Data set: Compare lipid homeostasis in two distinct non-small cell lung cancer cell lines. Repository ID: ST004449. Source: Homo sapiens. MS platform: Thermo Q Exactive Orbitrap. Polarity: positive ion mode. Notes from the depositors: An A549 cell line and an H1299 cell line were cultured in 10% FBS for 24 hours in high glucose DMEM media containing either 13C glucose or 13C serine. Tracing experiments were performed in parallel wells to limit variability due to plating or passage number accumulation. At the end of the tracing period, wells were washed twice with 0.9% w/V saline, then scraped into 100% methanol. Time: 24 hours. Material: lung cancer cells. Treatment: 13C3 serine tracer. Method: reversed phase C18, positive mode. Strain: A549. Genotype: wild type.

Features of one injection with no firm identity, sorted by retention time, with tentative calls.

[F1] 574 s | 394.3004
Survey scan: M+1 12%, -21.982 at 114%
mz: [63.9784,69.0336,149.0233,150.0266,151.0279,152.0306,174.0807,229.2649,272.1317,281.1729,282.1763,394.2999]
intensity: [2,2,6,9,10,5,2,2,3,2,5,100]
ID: The ion is C22H42NaO4+. What was isolated is the M+1 isotope of that ion.

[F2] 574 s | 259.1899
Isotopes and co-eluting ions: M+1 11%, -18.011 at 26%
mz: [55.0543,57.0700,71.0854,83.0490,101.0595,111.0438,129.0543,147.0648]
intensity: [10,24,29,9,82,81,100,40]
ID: Likely Mono(2-ethylhexyl) adipate, CCCCC(CC)COC(=O)CCCCC(=O)O or a close isomer (C14H26O4, [M+H]+). Class: Fatty Acyls. Estimated probability 0.83.
Structure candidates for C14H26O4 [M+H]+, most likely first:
- Mono(2-ethylhexyl) adipate, CCCCC(CC)COC(=O)CCCCC(=O)O: 0.40
- Diisobutyl adipate, CC(C)COC(=O)CCCCC(=O)OCC(C)C: 0.04
- not listed: 0.56
Peaks:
- 147.0648 C6H11O4+
- 129.0543 C6H9O3+
- 111.0438 C6H7O2+
- 101.0595 C5H9O2+
- 83.0490 C5H7O+
- 71.0854 C5H11+
- 57.0700 C4H9+
- 55.0543 C4H7+

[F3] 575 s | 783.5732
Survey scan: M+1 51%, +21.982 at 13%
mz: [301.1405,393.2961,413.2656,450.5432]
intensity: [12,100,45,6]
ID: Likely formula C46H80O8 ([M+Na]+, ion C46H80NaO8+). This scan alone may not settle the call. Estimated probability 0.77.
Peaks:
- 413.2656 C24H38NaO4+
- 393.2961 C22H42NaO4+
- 301.1405 C16H22NaO4+
